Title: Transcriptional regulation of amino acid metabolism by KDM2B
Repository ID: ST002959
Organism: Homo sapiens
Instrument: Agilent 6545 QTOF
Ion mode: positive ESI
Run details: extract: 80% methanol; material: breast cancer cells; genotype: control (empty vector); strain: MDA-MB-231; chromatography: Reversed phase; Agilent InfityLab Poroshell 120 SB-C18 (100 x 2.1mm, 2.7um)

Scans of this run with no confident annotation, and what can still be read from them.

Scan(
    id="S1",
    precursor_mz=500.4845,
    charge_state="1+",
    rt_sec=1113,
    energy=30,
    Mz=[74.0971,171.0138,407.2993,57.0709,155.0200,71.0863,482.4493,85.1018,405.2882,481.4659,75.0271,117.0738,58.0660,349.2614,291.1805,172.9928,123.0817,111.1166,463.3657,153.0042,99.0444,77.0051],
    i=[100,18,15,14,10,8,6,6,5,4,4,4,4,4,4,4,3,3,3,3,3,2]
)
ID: Fragments with one fitting formula: 85.1018 C6H13+, 74.0971 C4H12N+, 71.0863 C5H11+. No confident formula. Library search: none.

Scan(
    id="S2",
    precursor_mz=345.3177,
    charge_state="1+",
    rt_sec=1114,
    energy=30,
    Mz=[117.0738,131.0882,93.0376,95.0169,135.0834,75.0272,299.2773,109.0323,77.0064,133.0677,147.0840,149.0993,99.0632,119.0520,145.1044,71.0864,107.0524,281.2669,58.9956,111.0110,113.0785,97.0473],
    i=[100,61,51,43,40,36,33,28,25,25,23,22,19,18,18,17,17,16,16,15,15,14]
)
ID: Precursor loses C2H6O to 299.2773. No confident formula. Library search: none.

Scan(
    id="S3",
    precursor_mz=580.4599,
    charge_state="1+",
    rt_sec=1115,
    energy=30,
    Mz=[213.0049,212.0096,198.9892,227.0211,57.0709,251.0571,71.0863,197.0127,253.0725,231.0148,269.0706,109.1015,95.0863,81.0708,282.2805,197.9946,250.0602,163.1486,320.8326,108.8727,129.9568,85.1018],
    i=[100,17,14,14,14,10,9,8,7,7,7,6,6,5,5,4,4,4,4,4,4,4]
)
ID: Fragments with one fitting formula: 109.1015 C8H13+, 95.0863 C7H11+, 71.0863 C5H11+. No confident formula. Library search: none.

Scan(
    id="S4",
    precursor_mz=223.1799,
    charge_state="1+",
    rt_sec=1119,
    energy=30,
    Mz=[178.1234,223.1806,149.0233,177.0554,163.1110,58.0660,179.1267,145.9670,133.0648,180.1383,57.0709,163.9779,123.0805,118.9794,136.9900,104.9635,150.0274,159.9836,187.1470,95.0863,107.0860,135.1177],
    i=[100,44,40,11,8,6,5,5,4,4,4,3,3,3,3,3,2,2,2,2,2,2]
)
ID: Best ion formula, uncertain: C13H23N2O+. Estimated probability 0.59.
Peak formulas, by exact mass: m/z 223.1806 precursor | m/z 180.1383 C11H18NO+ loss of C2H5N | m/z 178.1234 C11H16NO+ loss of C2H7N | m/z 58.0660 C3H8N+ loss of C10H15NO
Chance of each structure for C13H22N2O [M+H]+: 2,6-bis[(dimethylamino)methyl]-4-methylphenol, Cc1cc(CN(C)C)c(O)c(CN(C)C)c1: 7% | Cc1cc(CN(C)C)c(O)c(C(C)(C)C)n1: 3% | not listed: 90%

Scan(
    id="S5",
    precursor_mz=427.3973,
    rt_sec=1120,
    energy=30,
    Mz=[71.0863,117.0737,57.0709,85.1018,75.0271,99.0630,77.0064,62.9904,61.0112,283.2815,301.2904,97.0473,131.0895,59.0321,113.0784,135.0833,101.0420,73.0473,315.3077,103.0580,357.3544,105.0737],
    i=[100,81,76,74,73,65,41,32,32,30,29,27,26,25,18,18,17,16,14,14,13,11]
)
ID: Fragments with one fitting formula: 85.1018 C6H13+, 71.0863 C5H11+. No confident formula. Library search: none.

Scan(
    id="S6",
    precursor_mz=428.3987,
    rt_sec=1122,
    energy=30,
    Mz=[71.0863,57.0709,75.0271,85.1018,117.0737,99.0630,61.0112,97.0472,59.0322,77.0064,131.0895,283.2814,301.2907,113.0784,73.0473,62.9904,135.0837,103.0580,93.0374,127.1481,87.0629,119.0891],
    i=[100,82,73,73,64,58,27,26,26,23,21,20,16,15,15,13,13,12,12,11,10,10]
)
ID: Fragments with one fitting formula: 85.1018 C6H13+, 71.0863 C5H11+. No confident formula. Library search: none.

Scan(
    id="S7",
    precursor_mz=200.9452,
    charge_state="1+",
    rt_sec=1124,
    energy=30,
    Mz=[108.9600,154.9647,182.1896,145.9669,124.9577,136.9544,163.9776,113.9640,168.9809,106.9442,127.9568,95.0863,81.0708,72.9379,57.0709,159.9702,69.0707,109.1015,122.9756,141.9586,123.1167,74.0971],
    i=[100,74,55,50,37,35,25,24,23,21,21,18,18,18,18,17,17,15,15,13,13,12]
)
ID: No confident formula. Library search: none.

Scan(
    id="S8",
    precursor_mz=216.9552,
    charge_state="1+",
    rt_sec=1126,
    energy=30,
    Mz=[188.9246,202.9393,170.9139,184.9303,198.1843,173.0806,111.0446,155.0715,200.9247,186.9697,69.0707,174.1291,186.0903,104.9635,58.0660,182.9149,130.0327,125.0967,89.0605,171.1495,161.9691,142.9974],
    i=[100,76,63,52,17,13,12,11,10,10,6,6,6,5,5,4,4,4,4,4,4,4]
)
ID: Likely iron adduct ion: FeC7H6O3Na+. Estimated probability 0.82.

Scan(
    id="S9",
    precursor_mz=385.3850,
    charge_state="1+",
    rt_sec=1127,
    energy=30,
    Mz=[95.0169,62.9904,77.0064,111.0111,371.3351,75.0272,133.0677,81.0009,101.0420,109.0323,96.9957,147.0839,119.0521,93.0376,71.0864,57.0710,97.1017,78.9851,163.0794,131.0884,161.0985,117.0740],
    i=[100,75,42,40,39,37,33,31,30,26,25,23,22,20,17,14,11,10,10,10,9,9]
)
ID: Fragments with one fitting formula: 97.1017 C7H13+. No confident formula. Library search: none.

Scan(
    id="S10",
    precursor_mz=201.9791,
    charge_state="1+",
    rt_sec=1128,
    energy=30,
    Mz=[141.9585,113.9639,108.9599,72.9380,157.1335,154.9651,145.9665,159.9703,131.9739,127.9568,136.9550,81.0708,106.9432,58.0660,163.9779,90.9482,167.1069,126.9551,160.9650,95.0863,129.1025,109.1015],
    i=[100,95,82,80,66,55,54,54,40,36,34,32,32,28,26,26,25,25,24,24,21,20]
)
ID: Likely inorganic or metal-containing ion. Estimated probability 0.80.

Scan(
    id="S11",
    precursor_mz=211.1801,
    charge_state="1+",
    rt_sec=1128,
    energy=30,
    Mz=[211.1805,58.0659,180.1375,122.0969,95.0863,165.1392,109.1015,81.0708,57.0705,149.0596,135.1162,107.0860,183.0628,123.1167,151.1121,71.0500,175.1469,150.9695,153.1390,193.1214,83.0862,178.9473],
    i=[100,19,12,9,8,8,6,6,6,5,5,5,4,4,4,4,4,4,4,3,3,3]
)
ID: Best ion formula, uncertain: C12H23N2O+. The call may need more than this one scan. Estimated probability 0.73.
Peak formulas, by exact mass: m/z 211.1805 precursor | m/z 165.1392 C10H17N2+ loss of C2H6O | m/z 153.1390 C9H17N2+ loss of C3H6O | m/z 151.1121 C10H15O+ loss of C2H8N2 | m/z 123.1167 C9H15+ loss of C3H8N2O | m/z 122.0969 C8H12N+ loss of C4H11NO | m/z 109.1015 C8H13+ loss of C4H10N2O | m/z 107.0860 C8H11+ loss of C4H12N2O | m/z 95.0863 C7H11+ loss of C5H12N2O | m/z 83.0862 C6H11+ loss of C6H12N2O | m/z 81.0708 C6H9+ loss of C6H14N2O | m/z 71.0500 C4H7O+ loss of C8H16N2 | m/z 58.0659 C3H8N+ loss of C9H15NO | m/z 57.0705 C4H9+ loss of C8H14N2O

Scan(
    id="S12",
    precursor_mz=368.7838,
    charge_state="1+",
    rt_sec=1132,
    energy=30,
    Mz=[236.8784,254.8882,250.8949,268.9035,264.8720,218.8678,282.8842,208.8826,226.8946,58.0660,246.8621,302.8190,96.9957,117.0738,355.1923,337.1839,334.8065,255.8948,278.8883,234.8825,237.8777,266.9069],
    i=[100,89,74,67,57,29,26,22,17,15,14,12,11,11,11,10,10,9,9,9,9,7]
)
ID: Likely inorganic or metal-containing ion. Estimated probability 0.65.

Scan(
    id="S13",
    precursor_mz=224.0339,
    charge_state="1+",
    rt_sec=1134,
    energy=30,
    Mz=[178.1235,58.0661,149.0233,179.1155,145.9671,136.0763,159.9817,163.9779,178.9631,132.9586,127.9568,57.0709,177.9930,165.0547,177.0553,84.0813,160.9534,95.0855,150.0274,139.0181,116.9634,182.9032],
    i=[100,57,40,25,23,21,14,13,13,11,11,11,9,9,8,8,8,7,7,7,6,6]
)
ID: Fragments with one fitting formula: 84.0813 C5H10N+. No confident formula. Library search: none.

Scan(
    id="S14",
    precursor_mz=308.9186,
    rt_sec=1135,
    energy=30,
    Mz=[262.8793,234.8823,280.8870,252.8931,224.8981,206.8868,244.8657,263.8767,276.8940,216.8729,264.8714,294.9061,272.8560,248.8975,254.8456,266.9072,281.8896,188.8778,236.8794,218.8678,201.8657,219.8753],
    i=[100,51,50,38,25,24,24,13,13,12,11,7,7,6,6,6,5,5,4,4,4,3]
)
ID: Likely inorganic or metal-containing ion. Estimated probability 0.80.

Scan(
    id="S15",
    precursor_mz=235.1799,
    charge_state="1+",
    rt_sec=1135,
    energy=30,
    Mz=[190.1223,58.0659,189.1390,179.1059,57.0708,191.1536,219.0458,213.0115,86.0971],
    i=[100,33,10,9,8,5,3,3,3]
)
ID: Best ion formula, uncertain: C14H23N2O+. The call may need more than this one scan.

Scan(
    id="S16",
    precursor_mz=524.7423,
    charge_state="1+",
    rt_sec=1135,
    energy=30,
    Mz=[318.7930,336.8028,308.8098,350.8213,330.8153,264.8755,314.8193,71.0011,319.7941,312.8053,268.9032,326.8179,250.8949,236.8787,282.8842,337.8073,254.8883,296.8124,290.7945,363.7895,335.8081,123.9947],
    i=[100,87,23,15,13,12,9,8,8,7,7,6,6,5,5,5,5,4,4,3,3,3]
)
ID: Likely inorganic or metal-containing ion. Estimated probability 0.80.

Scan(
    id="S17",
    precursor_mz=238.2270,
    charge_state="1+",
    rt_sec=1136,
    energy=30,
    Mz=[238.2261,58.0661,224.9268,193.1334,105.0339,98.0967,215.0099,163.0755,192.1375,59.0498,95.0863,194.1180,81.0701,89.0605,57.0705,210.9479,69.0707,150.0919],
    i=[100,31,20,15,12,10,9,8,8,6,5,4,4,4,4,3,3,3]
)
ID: Fragments with one fitting formula: 98.0967 C6H12N+, 95.0863 C7H11+, 81.0701 C6H9+, 57.0705 C4H9+. No confident formula. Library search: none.

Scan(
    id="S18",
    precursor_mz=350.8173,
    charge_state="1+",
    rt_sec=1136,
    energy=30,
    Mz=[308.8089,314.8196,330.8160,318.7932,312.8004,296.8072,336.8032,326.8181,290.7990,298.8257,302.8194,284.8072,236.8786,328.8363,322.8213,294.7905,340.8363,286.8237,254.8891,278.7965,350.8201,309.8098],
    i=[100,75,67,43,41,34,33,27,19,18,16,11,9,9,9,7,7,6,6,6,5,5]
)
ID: Likely inorganic or metal-containing ion. Estimated probability 0.80.

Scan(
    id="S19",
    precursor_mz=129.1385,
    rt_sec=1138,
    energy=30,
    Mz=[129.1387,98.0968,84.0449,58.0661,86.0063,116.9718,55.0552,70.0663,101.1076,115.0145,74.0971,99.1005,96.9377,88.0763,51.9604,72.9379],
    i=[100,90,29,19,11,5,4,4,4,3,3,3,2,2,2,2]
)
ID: Ion C7H17N2+, likely [M+H]+ of C7H16N2; structure open. Estimated probability 0.75.
Peak formulas, by exact mass: m/z 129.1387 precursor | m/z 101.1076 C5H13N2+ loss of C2H4 | m/z 98.0968 C6H12N+ loss of CH5N | m/z 70.0663 C4H8N+ loss of C3H9N | m/z 58.0661 C3H8N+ loss of C4H9N | m/z 55.0552 C4H7+ loss of C3H10N2

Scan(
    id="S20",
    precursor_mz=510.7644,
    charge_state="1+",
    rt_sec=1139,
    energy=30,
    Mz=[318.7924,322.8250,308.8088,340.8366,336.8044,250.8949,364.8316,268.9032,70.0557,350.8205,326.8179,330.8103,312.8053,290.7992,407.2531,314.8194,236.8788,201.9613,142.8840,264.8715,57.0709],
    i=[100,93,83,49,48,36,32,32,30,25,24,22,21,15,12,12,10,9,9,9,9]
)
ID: Likely inorganic or metal-containing ion. Estimated probability 0.65.

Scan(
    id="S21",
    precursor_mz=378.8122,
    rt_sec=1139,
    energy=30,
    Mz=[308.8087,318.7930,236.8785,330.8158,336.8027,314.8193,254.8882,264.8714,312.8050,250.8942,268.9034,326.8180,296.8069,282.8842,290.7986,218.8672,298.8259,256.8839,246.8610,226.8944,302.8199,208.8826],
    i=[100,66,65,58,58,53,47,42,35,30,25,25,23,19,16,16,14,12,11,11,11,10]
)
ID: Likely inorganic or metal-containing ion. Estimated probability 0.80.

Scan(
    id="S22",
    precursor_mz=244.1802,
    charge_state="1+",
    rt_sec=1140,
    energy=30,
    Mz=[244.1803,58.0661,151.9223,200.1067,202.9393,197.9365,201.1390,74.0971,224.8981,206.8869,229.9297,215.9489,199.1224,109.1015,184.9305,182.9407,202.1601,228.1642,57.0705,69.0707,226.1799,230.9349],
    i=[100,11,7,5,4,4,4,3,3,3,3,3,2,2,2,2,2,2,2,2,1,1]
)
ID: Fragments with one fitting formula: 109.1015 C8H13+, 74.0971 C4H12N+, 57.0705 C4H9+. No confident formula. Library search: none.
